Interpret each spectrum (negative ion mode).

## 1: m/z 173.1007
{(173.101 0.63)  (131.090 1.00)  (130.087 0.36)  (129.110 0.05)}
Tentative composition C9H17OS-. Confidence 0.70. Observed at 3.7 min.
Peak assignments: 131.090 C7H15S- (C2H2O lost); 173.101 C9H17OS- precursor

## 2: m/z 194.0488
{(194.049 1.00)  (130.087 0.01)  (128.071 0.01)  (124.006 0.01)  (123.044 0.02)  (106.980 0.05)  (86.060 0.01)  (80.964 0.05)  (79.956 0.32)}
Tentative composition C6H12NO4S-. This spectrum alone may not be enough to confirm it. Observed at 4.0 min.

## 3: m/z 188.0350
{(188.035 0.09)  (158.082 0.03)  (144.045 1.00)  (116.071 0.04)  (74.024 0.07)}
Tentative composition C10H6NO3-. Confidence 0.52. Observed at 4.5 min.
Peak assignments: 144.045 C9H6NO- (CO2 lost); 188.035 C10H6NO3- precursor

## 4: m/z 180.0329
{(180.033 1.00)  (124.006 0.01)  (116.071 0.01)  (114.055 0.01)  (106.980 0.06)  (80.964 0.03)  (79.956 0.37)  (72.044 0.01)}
Reads as inorganic or metal-containing ion. Confidence 0.80. Observed at 5.1 min.

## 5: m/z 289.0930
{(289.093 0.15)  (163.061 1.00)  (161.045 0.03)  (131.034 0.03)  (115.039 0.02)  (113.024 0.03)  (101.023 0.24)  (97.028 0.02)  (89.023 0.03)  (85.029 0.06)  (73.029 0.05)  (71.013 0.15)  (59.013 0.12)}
C12H17O8-; most likely C12H18O8 as [M-H]-. No structure assigned. Confidence 0.84. Observed at 5.4 min.
Peak assignments: 163.061 C6H11O5-; 289.093 C12H17O8- precursor

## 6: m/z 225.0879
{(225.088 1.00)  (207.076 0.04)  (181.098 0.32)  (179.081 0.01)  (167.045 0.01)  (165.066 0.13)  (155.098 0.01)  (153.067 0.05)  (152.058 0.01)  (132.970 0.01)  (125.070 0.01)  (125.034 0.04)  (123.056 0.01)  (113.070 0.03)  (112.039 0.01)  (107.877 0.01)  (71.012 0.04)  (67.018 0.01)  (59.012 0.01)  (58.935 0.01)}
Precursor loses H2O to 207.076, CO2 to 181.098, C2H4O2 to 165.066. Tentative formulas, best first: C10H13N2O4-, score 0.84. If right, neutral C10H14N2O4, [M-H]-. If C10H13N2O4-: fragments: 181.098 C9H13N2O2-, 165.066 C8H9N2O2-, 153.067 C7H9N2O2-. Observed at 5.6 min.

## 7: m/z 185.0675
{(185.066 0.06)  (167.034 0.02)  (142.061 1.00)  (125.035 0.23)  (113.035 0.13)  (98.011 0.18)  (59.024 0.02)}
Precursor loses HNCO to 142.061. Small ions: 142.061 C5H8N3O2-. Tentative formulas, best first: C6H9N4O3-, score 0.15. Observed at 6.0 min.

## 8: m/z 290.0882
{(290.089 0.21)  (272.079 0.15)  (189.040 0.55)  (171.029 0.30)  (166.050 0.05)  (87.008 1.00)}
C11H16NO8-; most likely C11H17NO8 as [M-H]-. No structure assigned. Confidence 0.86. Observed at 6.9 min.
Peak assignments: 166.050 C8H8NO3-; 171.029 C7H7O5-; 189.040 C7H9O6-; 272.079 C11H14NO7- (H2O lost); 290.089 C11H16NO8- precursor
Candidates for C11H17NO8 [M-H]-, with the chance of each: 40% 5-N-Acetyl-2-deoxy-2,3-didehydro-neuraminic acid, CC(=O)NC1C(O)C=C(C(=O)O)OC1C(O)C(O)CO; 7% N-acetyl-2,7-anhydro-alpha-neuraminic acid, CC(=O)NC1C(O)CC2(C(=O)O)OC(C(O)CO)C1O2; 4% C=C(OC(C(C=O)NC(C)=O)C(O)C(O)CO)C(=O)O; 49% other

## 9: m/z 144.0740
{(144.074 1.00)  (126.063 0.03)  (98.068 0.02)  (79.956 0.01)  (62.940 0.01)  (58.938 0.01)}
Precursor loses H2O to 126.063, CH2O2 to 98.068. Observed at 7.1 min.

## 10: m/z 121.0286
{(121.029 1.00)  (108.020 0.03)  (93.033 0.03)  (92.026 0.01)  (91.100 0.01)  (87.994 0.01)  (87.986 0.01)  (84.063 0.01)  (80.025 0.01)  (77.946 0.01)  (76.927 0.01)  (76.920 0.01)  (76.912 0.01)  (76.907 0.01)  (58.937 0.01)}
Precursor loses CO to 93.033. Small ions: 108.020 C4H2N3O-. Observed at 7.1 min.

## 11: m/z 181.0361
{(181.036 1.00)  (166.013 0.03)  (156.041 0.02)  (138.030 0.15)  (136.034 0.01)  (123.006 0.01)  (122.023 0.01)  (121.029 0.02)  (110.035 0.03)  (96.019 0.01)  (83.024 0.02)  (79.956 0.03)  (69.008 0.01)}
Tentative composition C6H5N4O3-. This spectrum alone may not be enough to confirm it. Observed at 7.5 min.

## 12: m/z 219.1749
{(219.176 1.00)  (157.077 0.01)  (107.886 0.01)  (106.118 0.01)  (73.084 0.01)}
Composition C15H23O-; not identified further. A better scan would help confirm this. Observed at 7.5 min.

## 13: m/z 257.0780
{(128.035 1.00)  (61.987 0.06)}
Tentative composition C10H13N2O6-. Another ion of the same compound would help confirm this. Observed at 7.8 min.

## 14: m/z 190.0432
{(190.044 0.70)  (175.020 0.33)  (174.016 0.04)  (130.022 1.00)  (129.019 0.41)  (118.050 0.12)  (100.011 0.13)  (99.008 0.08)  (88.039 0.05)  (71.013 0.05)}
Precursor loses C2H4O2 to 130.022. Observed at 8.2 min.

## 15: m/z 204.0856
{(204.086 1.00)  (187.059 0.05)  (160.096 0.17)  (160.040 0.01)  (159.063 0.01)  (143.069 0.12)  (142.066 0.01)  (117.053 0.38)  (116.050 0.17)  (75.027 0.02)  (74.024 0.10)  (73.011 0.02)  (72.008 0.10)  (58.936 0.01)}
Precursor loses NH3 to 187.059, CO2 to 160.096. Observed at 8.3 min.

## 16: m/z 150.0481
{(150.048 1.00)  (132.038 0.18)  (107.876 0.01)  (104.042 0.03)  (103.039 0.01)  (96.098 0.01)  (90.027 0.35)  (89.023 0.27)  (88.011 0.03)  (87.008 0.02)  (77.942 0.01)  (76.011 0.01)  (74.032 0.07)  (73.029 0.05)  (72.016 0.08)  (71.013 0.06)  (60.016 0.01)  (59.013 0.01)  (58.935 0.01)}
Precursor loses H2O to 132.038, C2H4O2 to 90.027. Observed at 8.6 min.

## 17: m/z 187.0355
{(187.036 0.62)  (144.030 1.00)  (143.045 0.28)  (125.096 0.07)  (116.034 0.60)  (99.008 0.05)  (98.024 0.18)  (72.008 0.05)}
Precursor loses HNCO to 144.030, CO2 to 143.045. Observed at 9.0 min.

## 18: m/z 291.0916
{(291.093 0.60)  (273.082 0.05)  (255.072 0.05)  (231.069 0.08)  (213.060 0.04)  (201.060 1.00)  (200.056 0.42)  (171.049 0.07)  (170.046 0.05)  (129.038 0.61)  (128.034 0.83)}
Tentative composition C11H16NO8-. The selected precursor is its M+1 isotope peak. Observed at 9.6 min.

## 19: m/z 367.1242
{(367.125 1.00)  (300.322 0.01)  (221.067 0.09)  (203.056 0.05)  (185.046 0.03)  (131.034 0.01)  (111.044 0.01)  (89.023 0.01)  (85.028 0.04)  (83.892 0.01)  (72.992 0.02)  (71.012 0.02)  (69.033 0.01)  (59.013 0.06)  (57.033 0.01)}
Tentative composition C14H23O11-. Confidence 0.77. Observed at 10.0 min.
Peak assignments: 185.046 C8H9O5-; 203.056 C8H11O6-; 221.067 C8H13O7-; 367.125 C14H23O11- precursor
Candidates for C14H24O11 [M-H]-, with the chance of each: 18% COC1OC(CO)C(OC2OC(C(=O)O)C(C)C(O)C2O)C(O)C1O; 11% COC1C(CO)OC(OC2C(C(=O)O)OC(O)C(O)C2O)C(C)C1O; 10% C=CC1(CO)OC(OC2C(CO)OC(O)C(O)C2O)C(O)C(O)C1O; 6% CC1C(O)OC(CO)C(OC2OC(CC(=O)O)C(O)C(O)C2O)C1O; 6% CC(=O)OC1C(C)OC(OC2C(O)C(O)OC(CO)C2O)C(O)C1O; 49% other

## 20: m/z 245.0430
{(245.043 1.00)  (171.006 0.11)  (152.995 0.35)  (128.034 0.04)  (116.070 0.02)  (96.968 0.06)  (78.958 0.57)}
Tentative composition C6H14O8P-. This spectrum alone may not be enough to confirm it. Observed at 10.0 min.

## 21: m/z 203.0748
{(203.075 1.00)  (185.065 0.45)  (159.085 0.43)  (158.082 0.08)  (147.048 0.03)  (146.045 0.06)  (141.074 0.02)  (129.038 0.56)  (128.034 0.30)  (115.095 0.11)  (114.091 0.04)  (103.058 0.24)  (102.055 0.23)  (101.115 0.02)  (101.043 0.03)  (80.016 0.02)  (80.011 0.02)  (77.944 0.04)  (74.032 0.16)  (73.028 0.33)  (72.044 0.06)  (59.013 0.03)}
Precursor loses H2O to 185.065, CO2 to 159.085. Tentative formulas, best first: C9H15O3S-, score 0.70. If right, neutral C9H16O3S, [M-H]-. If C9H15O3S-: peaks explained: 185.065 C9H13O2S-, 159.085 C8H15OS-, 147.048 C6H11O2S-, 129.038 C6H9OS-, 103.058 C5H11S-, 101.043 C5H9S-. Observed at 10.3 min.

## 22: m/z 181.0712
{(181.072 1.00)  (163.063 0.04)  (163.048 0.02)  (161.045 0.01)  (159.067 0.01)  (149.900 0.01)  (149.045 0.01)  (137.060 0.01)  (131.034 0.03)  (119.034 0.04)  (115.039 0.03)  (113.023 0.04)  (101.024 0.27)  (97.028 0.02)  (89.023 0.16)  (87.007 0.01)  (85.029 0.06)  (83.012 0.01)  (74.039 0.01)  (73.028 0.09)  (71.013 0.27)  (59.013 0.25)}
Composition C6H13O6-; not identified further. May be an in-source fragment. Observed at 10.3 min.

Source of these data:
Species: Homo sapiens
Mass spectrometer: Thermo Q Exactive HF hybrid Orbitrap
Material: feces
Clinical group: peanut allergic
Time: infancy
Sample: allergic infant: Allergic infant; chromatography: HILIC; SeQuant ZIC-pHILIC (150 x 2.1 mm,5um)
Dataset: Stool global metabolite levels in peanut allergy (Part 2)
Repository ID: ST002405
